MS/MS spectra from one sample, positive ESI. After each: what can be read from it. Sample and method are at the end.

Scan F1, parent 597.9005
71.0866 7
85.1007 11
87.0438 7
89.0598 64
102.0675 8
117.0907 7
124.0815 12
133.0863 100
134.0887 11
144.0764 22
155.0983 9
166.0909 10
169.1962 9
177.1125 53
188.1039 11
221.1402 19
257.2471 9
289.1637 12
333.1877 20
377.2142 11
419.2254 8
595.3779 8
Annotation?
By mass alone: 144.0764 C5H10N3O2+, 133.0863 C6H13O3+, 89.0598 C4H9O2+, 87.0438 C4H7O2+, 85.1007 C6H13+. Retention time: 436 s.

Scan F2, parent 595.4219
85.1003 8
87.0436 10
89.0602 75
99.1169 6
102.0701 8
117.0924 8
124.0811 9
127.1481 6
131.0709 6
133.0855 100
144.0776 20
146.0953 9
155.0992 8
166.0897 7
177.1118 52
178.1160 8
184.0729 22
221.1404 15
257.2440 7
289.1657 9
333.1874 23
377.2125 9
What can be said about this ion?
By mass alone: 131.0709 C6H11O3+, 127.1481 C9H19+, 99.1169 C7H15+, 89.0602 C4H9O2+, 87.0436 C4H7O2+. Retention time: 436 s.

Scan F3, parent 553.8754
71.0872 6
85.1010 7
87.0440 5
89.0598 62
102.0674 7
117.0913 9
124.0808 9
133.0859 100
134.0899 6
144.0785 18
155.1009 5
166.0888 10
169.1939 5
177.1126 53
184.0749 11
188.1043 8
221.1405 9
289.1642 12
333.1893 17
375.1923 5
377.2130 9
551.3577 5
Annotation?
By mass alone: 133.0859 C6H13O3+, 117.0913 C6H13O2+, 89.0598 C4H9O2+, 87.0440 C4H7O2+, 85.1010 C6H13+. Retention time: 437 s.

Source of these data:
Source given for the study: food metagenome
Acquired on: maXis
Study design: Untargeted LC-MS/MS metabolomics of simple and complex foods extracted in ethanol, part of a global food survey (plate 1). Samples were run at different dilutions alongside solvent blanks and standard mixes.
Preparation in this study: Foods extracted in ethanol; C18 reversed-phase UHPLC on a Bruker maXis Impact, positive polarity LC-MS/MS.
Dose: 1x dilution
Extract: ethanol
Material: food
Method: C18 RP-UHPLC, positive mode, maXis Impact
Project: FOOD Project - Plate 1
Accession: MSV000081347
